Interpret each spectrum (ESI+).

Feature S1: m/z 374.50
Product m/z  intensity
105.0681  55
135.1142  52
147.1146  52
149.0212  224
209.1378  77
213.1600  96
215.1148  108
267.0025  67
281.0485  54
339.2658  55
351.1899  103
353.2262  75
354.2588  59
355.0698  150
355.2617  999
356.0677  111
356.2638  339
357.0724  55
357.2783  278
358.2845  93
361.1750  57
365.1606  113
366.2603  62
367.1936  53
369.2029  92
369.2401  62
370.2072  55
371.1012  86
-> Likely siloxane background ion. This scan alone may not settle the call. It comes off at 14.0 min.

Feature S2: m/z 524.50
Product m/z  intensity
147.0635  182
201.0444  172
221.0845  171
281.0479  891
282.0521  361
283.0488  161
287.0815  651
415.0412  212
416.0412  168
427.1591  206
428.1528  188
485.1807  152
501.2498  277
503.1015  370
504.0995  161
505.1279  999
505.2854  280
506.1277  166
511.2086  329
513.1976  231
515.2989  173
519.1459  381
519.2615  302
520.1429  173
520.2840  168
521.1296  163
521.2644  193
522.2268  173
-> Likely siloxane background ion. This scan alone may not settle the call. It comes off at 14.0 min.

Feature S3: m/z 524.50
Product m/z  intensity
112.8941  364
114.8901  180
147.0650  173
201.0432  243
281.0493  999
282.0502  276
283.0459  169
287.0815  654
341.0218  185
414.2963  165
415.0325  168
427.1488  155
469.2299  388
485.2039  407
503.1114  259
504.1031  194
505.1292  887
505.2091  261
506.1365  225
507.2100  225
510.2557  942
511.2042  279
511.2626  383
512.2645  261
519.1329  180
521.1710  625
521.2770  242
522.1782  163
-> Likely siloxane background ion. This scan alone may not settle the call. It comes off at 14.1 min.

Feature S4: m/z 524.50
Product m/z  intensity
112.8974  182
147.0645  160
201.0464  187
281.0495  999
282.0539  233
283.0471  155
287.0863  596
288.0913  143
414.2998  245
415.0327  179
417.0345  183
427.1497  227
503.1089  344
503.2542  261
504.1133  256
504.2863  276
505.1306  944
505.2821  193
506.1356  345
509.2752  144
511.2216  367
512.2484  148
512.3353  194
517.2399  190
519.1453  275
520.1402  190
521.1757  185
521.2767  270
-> Likely siloxane background ion. This scan alone may not settle the call. It comes off at 14.0 min.

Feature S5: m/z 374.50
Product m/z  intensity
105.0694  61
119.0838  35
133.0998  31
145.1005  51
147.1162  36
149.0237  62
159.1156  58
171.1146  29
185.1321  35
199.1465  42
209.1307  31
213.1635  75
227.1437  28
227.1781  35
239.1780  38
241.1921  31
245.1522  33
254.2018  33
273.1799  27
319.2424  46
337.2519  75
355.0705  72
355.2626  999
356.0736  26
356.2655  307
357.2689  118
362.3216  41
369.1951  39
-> Likely siloxane background ion. This scan alone may not settle the call. It comes off at 14.1 min.

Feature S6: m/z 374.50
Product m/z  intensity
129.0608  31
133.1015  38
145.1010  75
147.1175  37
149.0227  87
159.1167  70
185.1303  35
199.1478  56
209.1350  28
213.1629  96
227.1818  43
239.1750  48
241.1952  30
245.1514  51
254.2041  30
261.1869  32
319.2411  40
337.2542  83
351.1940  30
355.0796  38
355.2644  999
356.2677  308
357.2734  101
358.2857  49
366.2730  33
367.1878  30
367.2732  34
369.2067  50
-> Likely siloxane background ion. This scan alone may not settle the call. It comes off at 14.1 min.

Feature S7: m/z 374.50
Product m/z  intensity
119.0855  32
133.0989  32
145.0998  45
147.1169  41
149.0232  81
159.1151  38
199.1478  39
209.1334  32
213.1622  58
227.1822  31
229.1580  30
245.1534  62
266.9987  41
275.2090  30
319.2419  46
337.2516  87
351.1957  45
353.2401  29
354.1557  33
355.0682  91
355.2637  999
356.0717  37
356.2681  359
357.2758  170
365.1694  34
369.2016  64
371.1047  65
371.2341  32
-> Likely siloxane background ion. This scan alone may not settle the call. It comes off at 14.1 min.

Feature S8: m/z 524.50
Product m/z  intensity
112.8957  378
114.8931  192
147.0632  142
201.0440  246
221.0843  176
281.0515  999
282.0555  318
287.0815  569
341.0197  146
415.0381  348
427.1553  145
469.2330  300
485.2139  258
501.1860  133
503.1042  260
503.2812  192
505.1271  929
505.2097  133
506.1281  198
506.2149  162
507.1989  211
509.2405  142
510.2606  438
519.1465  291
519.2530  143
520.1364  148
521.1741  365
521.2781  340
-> Likely siloxane background ion. This scan alone may not settle the call. It comes off at 14.1 min.

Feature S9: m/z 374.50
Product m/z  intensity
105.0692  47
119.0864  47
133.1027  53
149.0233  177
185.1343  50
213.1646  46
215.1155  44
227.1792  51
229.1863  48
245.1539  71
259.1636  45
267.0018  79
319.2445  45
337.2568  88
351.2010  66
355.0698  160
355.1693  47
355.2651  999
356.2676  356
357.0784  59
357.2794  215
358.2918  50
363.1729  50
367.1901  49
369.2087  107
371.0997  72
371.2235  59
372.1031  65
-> Likely siloxane background ion. This scan alone may not settle the call. It comes off at 14.1 min.

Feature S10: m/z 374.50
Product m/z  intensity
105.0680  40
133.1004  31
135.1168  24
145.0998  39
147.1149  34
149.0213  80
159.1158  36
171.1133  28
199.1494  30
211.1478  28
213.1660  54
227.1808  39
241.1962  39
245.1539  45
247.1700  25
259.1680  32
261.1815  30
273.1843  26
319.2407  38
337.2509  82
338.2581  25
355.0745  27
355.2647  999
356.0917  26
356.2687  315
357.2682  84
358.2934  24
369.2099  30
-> Likely siloxane background ion. This scan alone may not settle the call. It comes off at 14.1 min.

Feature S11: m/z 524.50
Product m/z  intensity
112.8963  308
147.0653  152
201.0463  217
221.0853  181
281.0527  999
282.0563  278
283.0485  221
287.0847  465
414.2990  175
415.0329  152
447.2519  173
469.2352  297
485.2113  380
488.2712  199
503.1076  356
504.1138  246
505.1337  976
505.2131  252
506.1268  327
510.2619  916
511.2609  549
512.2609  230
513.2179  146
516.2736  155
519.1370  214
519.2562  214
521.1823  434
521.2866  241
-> Likely siloxane background ion. This scan alone may not settle the call. It comes off at 14.1 min.

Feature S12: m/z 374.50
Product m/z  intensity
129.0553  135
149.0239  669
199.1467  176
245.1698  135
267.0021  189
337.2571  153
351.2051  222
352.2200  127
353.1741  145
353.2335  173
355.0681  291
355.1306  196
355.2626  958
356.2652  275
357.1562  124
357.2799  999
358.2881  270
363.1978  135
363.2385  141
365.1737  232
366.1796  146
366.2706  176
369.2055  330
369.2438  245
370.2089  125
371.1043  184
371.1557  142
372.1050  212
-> Likely siloxane background ion. This scan alone may not settle the call. It comes off at 14.0 min.

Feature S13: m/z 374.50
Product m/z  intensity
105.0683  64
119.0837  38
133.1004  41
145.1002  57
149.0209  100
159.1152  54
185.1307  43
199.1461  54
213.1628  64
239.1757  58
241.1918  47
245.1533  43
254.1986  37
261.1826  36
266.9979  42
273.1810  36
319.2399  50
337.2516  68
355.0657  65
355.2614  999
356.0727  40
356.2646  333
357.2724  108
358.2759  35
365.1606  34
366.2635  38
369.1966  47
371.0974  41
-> Likely siloxane background ion. This scan alone may not settle the call. It comes off at 14.1 min.

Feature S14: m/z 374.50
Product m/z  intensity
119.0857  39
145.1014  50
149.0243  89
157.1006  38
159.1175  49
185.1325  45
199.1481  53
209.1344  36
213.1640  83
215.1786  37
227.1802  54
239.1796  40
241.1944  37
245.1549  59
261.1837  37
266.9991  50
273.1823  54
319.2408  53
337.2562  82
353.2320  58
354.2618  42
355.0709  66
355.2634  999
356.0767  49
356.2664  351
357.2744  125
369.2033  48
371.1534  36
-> Likely siloxane background ion. This scan alone may not settle the call. It comes off at 14.1 min.

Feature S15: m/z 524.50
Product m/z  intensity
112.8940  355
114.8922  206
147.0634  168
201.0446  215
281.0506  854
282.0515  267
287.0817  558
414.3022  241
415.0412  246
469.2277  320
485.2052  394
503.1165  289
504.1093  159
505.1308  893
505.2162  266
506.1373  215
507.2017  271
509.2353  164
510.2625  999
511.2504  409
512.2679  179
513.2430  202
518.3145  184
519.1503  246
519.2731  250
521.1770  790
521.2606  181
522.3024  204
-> Likely siloxane background ion. This scan alone may not settle the call. It comes off at 14.1 min.

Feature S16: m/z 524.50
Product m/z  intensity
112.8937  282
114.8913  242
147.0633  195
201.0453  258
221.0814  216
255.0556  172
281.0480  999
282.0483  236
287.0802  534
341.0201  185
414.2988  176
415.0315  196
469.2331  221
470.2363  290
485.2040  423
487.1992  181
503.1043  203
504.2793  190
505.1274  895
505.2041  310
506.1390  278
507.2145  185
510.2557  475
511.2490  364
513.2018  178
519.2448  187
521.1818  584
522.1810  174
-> Likely siloxane background ion. This scan alone may not settle the call. It comes off at 14.1 min.

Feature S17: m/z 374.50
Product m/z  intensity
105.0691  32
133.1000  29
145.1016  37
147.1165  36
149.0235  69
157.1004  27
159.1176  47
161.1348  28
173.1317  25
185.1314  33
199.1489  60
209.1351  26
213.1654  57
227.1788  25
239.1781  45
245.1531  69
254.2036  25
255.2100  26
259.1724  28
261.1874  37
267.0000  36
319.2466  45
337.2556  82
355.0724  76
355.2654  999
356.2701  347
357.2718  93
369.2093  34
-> Likely siloxane background ion. This scan alone may not settle the call. It comes off at 14.1 min.

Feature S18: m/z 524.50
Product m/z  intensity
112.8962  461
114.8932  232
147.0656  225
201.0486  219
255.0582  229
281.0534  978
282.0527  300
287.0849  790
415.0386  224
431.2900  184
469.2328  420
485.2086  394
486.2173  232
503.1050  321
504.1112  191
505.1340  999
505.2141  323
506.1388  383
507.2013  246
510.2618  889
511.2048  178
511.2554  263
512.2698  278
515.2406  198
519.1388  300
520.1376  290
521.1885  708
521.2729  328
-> Likely siloxane background ion. This scan alone may not settle the call. It comes off at 14.1 min.

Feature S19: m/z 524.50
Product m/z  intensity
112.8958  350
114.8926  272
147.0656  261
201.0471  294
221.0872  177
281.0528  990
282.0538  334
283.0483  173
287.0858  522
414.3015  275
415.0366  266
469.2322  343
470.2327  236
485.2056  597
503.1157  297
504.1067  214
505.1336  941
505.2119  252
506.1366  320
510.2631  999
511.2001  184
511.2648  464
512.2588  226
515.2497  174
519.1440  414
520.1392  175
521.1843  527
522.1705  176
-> Likely siloxane background ion. This scan alone may not settle the call. It comes off at 14.1 min.

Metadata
Sample origin: Homo sapiens
MS platform: TripleTOF 5600+
Sample: method: SWATH positive mode; material: serum; clinical group: NASH with hepatocellular carcinoma
Study: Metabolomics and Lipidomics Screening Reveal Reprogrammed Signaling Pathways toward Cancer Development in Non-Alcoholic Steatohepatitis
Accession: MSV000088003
